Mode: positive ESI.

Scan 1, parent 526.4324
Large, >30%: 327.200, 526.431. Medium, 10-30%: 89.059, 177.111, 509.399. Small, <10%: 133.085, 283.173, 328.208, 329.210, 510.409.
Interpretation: Likely formula C27H56O8 ([M+NH4]+, ion C27H60NO8+). A better scan would help confirm this. (p = 0.84). RT = 6.8 min.
Possible structures for C27H56O8 [M+NH4]+ (probability): CCCCCCCCCCCCCOCCOCCOCCOCCOCCOCCOCCO, p=18%; CC(C)CCCCCCCCCCOCCOCCOCCOCCOCCOCCOCCO, p=13%; other, p=69%

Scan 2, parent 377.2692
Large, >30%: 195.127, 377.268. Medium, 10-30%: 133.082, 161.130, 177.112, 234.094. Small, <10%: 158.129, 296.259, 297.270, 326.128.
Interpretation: Ion formula probably C21H38NaO4+. This ion alone may not settle the call. RT = 6.9 min

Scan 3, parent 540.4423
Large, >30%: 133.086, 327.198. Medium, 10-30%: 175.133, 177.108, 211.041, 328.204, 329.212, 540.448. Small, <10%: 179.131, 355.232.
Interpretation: Ion formula probably C35H58NO3+. RT = 7.1 min

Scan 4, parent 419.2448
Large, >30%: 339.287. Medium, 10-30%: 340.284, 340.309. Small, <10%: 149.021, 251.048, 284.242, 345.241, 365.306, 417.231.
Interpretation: Likely formula C19H40O6S ([M+Na]+, ion C19H40NaO6S+). A better scan would help confirm this. (p = 0.89). RT = 7.0 min.
Possible structures for C19H40O6S [M+Na]+ (probability): 2-(2-pentadecoxyethoxy)ethyl hydrogen sulfate, CCCCCCCCCCCCCCCOCCOCCOS(=O)(=O)O, p=16%; 1,3-bis(2-ethylhexoxy)propan-2-yl hydrogen sulfate, CCCCC(CC)COCC(COCC(CC)CCCC)OS(=O)(=O)O, p=5%; [(2R)-3-hexadecoxy-2-hydroxypropyl] hydrogen sulfate, CCCCCCCCCCCCCCCCOCC(O)COS(=O)(=O)O, p=4%; 1,3-bis(6-methylheptoxy)propan-2-yl hydrogen sulfate, CC(C)CCCCCOCC(COCCCCCC(C)C)OS(=O)(=O)O, p=4%; other, p=71%

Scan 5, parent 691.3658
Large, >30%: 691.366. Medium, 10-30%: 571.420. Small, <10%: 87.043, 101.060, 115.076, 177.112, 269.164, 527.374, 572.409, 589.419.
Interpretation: Fragments with one fitting formula: 115.076 C6H11O2+, 101.060 C5H9O2+. RT = 6.9 min

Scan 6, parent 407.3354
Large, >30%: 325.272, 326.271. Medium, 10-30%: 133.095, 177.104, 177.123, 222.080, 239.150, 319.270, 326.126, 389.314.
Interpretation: The ion is C22H47O6+. A better scan would help confirm this. Much of the strong signal is not assigned to this ion. RT = 6.6 min

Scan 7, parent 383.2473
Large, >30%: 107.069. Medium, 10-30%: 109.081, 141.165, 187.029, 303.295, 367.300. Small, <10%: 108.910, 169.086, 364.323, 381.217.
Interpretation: Ion formula probably C18H39O6S+. A better scan would help confirm this. (p = 0.54). RT = 6.6 min.
Possible structures for C18H38O6S [M+H]+ (probability): 2-(2-tetradecoxyethoxy)ethyl hydrogen sulfate, CCCCCCCCCCCCCCOCCOCCOS(=O)(=O)O, p=28%; other, p=72%

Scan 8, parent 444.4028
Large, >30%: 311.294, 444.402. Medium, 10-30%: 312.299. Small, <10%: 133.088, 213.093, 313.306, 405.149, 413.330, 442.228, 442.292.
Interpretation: Ion formula probably C26H54NO4+. A better scan would help confirm this. (p = 0.78). RT = 6.8 min

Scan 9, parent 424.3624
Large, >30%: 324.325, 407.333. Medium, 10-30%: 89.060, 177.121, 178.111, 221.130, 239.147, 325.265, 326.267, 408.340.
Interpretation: Ion formula probably C22H50NO6+. (p = 0.77). RT = 6.6 min

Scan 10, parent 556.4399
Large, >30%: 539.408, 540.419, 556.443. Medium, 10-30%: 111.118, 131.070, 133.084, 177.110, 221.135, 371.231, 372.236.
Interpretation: Ion formula probably C28H62NO9+. A better scan would help confirm this. RT = 6.6 min

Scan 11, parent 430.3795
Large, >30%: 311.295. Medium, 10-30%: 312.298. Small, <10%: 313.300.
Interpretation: Ion formula probably C25H50NO4+. What was isolated is the M+2 isotope of that ion. (p = 0.59). RT = 6.5 min

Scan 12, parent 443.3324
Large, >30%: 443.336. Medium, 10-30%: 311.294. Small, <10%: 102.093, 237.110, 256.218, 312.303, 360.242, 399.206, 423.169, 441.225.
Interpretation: Ion formula probably C25H47O6+. A better scan would help confirm this. (p = 0.65). RT = 6.9 min

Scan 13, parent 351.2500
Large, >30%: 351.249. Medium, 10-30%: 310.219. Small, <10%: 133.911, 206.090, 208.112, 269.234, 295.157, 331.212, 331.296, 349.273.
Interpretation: The ion is C19H36NaO4+. This ion alone may not settle the call. RT = 6.7 min

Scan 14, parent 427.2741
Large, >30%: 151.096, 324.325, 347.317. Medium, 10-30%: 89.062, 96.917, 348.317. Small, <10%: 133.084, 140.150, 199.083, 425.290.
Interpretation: [M+H]+ of C20H42O7S; a weak lead is 2-[2-(2-tetradecoxyethoxy)ethoxy]ethyl hydrogen sulfate, CCCCCCCCCCCCCCOCCOCCOCCOS(=O)(=O)O or something close to it. (p = 0.69). RT = 6.7 min.
Possible structures for C20H42O7S [M+H]+ (probability): 2-[2-(2-tetradecoxyethoxy)ethoxy]ethyl hydrogen sulfate, CCCCCCCCCCCCCCOCCOCCOCCOS(=O)(=O)O, p=69%; other, p=31%

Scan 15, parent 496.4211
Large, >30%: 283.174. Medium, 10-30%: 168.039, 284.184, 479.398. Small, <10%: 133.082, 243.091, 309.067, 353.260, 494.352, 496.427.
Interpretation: [M+NH4]+ of C26H54O7; a weak lead is 3,6,9,12,15,18-Hexaoxadotriacontan-1-ol, CCCCCCCCCCCCCCOCCOCCOCCOCCOCCOCCO or something close to it. (p = 0.58). RT = 7.2 min.
Possible structures for C26H54O7 [M+NH4]+ (probability): 3,6,9,12,15,18-Hexaoxadotriacontan-1-ol, CCCCCCCCCCCCCCOCCOCCOCCOCCOCCOCCO, p=58%; other, p=42%

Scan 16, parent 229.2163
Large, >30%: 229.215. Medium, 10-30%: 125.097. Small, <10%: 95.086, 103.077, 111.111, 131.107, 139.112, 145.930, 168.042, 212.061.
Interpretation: Likely formula C14H28O2 ([M+H]+, ion C14H29O2+). RT = 6.9 min

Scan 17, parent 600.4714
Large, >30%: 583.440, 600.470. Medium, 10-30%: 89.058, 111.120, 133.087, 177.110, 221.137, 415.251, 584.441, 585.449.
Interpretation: [M+NH4]+ of C30H62O10; a weak lead is Polidocanol, CCCCCCCCCCCCOCCOCCOCCOCCOCCOCCOCCOCCOCCO or something close to it. RT = 6.6 min

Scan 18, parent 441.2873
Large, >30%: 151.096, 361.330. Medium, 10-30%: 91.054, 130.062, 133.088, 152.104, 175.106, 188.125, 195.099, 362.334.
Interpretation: Likely formula C21H44O7S ([M+H]+, ion C21H45O7S+). (p = 0.75). RT = 7.1 min.
Possible structures for C21H44O7S [M+H]+ (probability): 2-[2-(2-pentadecoxyethoxy)ethoxy]ethyl hydrogen sulfate, CCCCCCCCCCCCCCCOCCOCCOCCOS(=O)(=O)O, p=48%; other, p=52%

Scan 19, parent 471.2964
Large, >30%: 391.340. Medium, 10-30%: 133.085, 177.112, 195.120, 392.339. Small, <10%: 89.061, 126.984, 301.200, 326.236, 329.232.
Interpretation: [M+H]+ of C22H46O8S; a weak lead is CCCCCCCCCCCCCCOCCOCCOCCOCCOS(=O)(=O)O or something close to it. (p = 0.70). RT = 6.8 min.
Possible structures for C22H46O8S [M+H]+ (probability): CCCCCCCCCCCCCCOCCOCCOCCOCCOS(=O)(=O)O, p=70%; other, p=30%

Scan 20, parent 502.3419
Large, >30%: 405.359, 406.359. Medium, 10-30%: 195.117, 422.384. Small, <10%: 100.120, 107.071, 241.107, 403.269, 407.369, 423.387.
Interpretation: [M+NH4]+ of C23H48O8S; a weak lead is CCCCCCCCCCCCCCCOCCOCCOCCOCCOS(=O)(=O)O or something close to it. (p = 0.51). RT = 7.2 min.
Possible structures for C23H48O8S [M+NH4]+ (probability): CCCCCCCCCCCCCCCOCCOCCOCCOCCOS(=O)(=O)O, p=51%; other, p=49%

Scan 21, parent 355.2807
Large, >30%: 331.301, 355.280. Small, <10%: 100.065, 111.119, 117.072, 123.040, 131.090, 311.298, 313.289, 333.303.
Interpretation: Ion formula probably C19H40NaO4+. This ion alone may not settle the call. RT = 7.0 min

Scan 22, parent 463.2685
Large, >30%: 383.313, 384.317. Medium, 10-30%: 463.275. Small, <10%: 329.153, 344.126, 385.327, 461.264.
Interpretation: [M+Na]+ of C21H44O7S; a weak lead is 2-[2-(2-pentadecoxyethoxy)ethoxy]ethyl hydrogen sulfate, CCCCCCCCCCCCCCCOCCOCCOCCOS(=O)(=O)O or something close to it. (p = 0.70). RT = 7.1 min.
Possible structures for C21H44O7S [M+Na]+ (probability): 2-[2-(2-pentadecoxyethoxy)ethoxy]ethyl hydrogen sulfate, CCCCCCCCCCCCCCCOCCOCCOCCOS(=O)(=O)O, p=70%; other, p=30%

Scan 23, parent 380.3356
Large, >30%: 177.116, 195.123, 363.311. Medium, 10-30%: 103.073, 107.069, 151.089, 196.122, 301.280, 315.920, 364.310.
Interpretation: Likely 3,6,9,12-Tetraoxatetracosan-1-ol, CCCCCCCCCCCCOCCOCCOCCOCCO or a close isomer (C20H42O5, [M+NH4]+). RT = 6.6 min

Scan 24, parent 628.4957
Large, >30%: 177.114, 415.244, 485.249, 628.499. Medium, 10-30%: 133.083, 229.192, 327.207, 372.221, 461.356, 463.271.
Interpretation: Ion formula probably C32H70NO10+. A better scan would help confirm this. RT = 7.1 min

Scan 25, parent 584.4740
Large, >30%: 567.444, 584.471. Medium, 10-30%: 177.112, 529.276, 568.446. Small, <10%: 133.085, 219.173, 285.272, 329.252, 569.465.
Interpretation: Ion formula probably C30H66NO9+. A better scan would help confirm this. (p = 0.74). RT = 7.2 min

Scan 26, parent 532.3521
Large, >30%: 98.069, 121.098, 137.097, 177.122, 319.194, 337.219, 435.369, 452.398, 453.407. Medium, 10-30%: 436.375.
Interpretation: Ion formula probably C24H54NO9S+. A better scan would help confirm this. RT = 6.9 min

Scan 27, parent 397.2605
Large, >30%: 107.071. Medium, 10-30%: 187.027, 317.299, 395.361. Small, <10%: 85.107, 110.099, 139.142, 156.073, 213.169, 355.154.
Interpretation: [M+H]+ of C19H40O6S; a weak lead is 2-(2-pentadecoxyethoxy)ethyl hydrogen sulfate, CCCCCCCCCCCCCCCOCCOCCOS(=O)(=O)O or something close to it. A better scan would help confirm this. (p = 0.56). RT = 7.0 min.
Possible structures for C19H40O6S [M+H]+ (probability): 2-(2-pentadecoxyethoxy)ethyl hydrogen sulfate, CCCCCCCCCCCCCCCOCCOCCOS(=O)(=O)O, p=56%; other, p=44%

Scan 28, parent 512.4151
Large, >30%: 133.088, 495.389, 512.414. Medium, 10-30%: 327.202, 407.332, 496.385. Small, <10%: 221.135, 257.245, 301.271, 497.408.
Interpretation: Ion formula probably C26H58NO8+. (p = 0.75). RT = 6.6 min

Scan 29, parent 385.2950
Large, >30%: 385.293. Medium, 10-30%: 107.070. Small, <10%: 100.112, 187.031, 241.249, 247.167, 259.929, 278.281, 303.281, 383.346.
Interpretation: [M+Na]+ of C20H42O5; a weak lead is 3,6,9,12-Tetraoxatetracosan-1-ol, CCCCCCCCCCCCOCCOCCOCCOCCO or something close to it. This ion alone may not settle the call. (p = 0.60). RT = 6.6 min

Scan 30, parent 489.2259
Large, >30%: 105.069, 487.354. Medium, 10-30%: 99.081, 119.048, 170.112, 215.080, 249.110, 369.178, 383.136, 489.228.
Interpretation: Ion formula probably C30H33O6+. This ion alone may not settle the call. RT = 6.9 min

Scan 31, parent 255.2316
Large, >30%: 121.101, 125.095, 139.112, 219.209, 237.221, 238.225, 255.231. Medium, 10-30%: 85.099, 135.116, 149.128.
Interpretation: The ion is C16H31O2+. RT = 7.1 min

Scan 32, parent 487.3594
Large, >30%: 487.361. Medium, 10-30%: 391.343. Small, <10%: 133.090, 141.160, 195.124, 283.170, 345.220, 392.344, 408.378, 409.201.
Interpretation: The ion is C25H52NaO7+. This ion alone may not settle the call. RT = 6.8 min

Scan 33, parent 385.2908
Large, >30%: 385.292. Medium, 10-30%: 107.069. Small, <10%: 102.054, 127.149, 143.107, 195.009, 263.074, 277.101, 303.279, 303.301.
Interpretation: The ion is C20H42NaO5+. This ion alone may not settle the call. RT = 6.6 min

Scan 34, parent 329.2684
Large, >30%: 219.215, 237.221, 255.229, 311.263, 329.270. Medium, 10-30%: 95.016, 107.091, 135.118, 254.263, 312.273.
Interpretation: Likely the lipid MG 16:1 (C19H36O4, [M+H]+). Much of the strong signal is not assigned to this ion. RT = 6.7 min

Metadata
Species: Homo sapiens
Acquired on: maXis
Preparation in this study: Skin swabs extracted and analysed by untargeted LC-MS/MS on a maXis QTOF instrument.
Material: skin swab
Clinical group: healthy
Study: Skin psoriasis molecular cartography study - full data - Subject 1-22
Keywords: Skin, Psoriasis
MassIVE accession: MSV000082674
